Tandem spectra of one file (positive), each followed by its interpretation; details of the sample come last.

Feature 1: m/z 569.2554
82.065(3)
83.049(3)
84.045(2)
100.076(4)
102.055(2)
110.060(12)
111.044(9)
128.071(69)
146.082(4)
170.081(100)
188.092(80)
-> Candidate ion formulas, none certain: C23H41N2O14+ (score 0.78, explains 100%). Assuming C23H41N2O14+: main product ions: 188.092 C8H14NO4+, 170.081 C8H12NO3+, 128.071 C6H10NO2+, 111.044 C6H7O2+, 110.060 C6H8NO+. It comes off at 1.1 min.

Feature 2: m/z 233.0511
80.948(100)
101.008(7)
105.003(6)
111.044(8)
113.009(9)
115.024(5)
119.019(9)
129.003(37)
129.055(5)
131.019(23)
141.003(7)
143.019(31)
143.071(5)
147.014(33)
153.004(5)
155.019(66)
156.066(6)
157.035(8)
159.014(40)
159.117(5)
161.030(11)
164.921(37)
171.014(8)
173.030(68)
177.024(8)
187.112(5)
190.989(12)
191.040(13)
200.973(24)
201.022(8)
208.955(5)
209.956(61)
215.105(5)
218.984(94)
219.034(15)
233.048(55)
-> Neutral losses: C2H2O to 191.040, C2H4O2 to 173.030. Small ions: 156.066 C7H10NO3+. It comes off at 0.9 min.

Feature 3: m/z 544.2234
83.049(3)
84.045(13) "C4H6NO+"
85.029(3)
96.044(8) "C5H6NO+"
97.029(7) "C5H5O2+"
98.060(8) "C5H8NO+"
108.044(4)
109.029(3)
111.044(4)
126.055(60) "C6H8NO2+"
127.039(4) "C6H7O3+"
138.055(61) "C7H8NO2+"
144.066(50) "C6H10NO3+"
168.066(23) "C8H10NO3+"
186.076(79) "C8H12NO4+"
192.065(3)
204.087(100) "C8H14NO5+"
210.076(4)
246.097(3)
270.097(4)
288.108(3)
290.123(4)
296.112(3)
314.124(2)
332.134(12) "C14H22NO8+"
350.144(5) "C14H24NO9+"
366.140(4)
382.171(4) "C15H28NO10+"
-> [M+H]+ of C21H37NO15; a weak lead is COC1OC(CO)C(O)C(OC2OC(CO)C(O)C(O)C2OC2OC(C)C(O)C(O)C2O)C1NC(C)=O or something close to it. Class: Organooxygen compounds. It comes off at 1.1 min.

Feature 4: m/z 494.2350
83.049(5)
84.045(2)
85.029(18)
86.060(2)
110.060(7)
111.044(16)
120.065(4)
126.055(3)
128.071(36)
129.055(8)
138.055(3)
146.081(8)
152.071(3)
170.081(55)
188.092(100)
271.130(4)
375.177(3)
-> Small ions: 170.081 C8H12NO3+, 146.081 C6H12NO3+, 129.055 C6H9O3+, 128.071 C6H10NO2+, 111.044 C6H7O2+, 110.060 C6H8NO+, 85.029 C4H5O2+. It comes off at 1.0 min.

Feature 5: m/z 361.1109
84.081(1)
98.060(1)
111.044(1)
116.070(1)
126.055(1)
129.018(2) "C5H5O4+"
129.102(1)
138.054(1)
201.073(2) "C7H14NaO5+"
213.073(1)
215.053(31) "C7H12NaO6+"
243.084(1) "C9H16NaO6+"
254.118(1)
301.089(1) "C11H18NaO8+ loss of C2H4O2"
315.132(1)
326.089(1)
329.085(2) "C12H18NaO9+ loss of CH4O"
343.158(1)
361.109(100) "precursor"
-> Tentative composition C13H22NaO10+. This ion alone may not settle the call. It comes off at 0.9 min.

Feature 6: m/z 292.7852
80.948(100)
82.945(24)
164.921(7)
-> Likely inorganic or metal-containing ion. It comes off at 0.8 min.

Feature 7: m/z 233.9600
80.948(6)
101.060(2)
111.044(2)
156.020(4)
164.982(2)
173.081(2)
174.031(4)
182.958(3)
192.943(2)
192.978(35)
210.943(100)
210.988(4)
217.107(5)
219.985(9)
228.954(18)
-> Likely inorganic or metal-containing ion. It comes off at 0.9 min.

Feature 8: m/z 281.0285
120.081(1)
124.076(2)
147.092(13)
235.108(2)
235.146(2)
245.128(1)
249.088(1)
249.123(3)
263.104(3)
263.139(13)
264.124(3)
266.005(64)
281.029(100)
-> Candidate ion formulas, none certain: C12H14BrN2O+ (score 0.66, explains 42%); C12H9O8+ (score 0.10, explains 22%). If right, neutral C12H13BrN2O, [M+H]+. It comes off at 2.8 min.

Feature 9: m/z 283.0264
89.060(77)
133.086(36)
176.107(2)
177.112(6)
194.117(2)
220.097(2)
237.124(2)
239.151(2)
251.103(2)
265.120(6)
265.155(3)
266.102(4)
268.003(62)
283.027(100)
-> No confident match or formula. It comes off at 2.9 min.

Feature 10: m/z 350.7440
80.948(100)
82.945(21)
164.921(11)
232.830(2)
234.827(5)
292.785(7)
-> Likely inorganic or metal-containing ion. It comes off at 0.8 min.

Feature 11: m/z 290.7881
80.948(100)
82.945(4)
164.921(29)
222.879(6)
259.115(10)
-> Likely inorganic or metal-containing ion. It comes off at 0.8 min.

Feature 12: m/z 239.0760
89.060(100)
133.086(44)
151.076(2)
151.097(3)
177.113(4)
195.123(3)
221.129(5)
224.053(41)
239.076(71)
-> Small ions: 133.086 C6H13O3+, 89.060 C4H9O2+. It comes off at 2.6 min.

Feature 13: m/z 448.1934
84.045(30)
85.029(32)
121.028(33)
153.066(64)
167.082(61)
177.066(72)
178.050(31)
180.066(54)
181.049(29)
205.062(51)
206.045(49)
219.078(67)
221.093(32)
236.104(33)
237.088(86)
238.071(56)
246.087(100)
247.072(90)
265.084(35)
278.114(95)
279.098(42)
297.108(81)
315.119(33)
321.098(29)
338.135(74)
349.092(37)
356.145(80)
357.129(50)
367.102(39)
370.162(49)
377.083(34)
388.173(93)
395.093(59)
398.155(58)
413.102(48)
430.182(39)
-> Neutral losses: H2O to 430.182, C2H4O2 to 388.173. Small ions: 167.082 C8H11N2O2+, 153.066 C7H9N2O2+, 85.029 C4H5O2+, 84.045 C4H6NO+. Candidate ion formulas, none certain: C18H30N3O10+ (score 0.09, explains 79%). It comes off at 2.2 min.

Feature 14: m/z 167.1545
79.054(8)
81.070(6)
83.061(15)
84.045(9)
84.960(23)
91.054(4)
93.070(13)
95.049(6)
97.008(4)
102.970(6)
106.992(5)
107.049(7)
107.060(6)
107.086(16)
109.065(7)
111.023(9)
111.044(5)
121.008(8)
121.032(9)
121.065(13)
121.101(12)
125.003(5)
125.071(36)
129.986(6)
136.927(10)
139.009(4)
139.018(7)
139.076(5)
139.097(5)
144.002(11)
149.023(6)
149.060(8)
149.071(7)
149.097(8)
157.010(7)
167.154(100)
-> Tentative composition C10H19N2+. The call may need more than this one scan. It comes off at 0.9 min.

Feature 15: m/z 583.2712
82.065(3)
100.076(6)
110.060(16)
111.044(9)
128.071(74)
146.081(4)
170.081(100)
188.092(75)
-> Candidate ion formulas, none certain: C24H43N2O14+ (score 0.65, explains 100%). Assuming C24H43N2O14+: assigned ions: 188.092 C8H14NO4+, 170.081 C8H12NO3+, 128.071 C6H10NO2+, 111.044 C6H7O2+, 110.060 C6H8NO+, 100.076 C5H10NO+. It comes off at 2.6 min.

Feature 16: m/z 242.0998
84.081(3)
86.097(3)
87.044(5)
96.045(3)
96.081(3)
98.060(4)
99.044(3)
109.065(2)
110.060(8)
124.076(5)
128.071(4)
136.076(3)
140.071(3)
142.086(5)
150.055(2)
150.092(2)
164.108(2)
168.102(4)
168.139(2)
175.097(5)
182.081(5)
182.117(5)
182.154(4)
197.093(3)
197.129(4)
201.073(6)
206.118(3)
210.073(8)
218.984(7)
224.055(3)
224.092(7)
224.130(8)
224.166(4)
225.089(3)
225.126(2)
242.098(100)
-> Neutral losses: CH4O to 210.073. Small ions: 128.071 C6H10NO2+, 99.044 C5H7O2+, 98.060 C5H8NO+, 96.081 C6H10N+, 87.044 C4H7O2+, 86.097 C5H12N+, 84.081 C5H10N+. It comes off at 1.1 min.

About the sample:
Source given for the study: environmental samples
Mass spectrometer: Q Exactive
Study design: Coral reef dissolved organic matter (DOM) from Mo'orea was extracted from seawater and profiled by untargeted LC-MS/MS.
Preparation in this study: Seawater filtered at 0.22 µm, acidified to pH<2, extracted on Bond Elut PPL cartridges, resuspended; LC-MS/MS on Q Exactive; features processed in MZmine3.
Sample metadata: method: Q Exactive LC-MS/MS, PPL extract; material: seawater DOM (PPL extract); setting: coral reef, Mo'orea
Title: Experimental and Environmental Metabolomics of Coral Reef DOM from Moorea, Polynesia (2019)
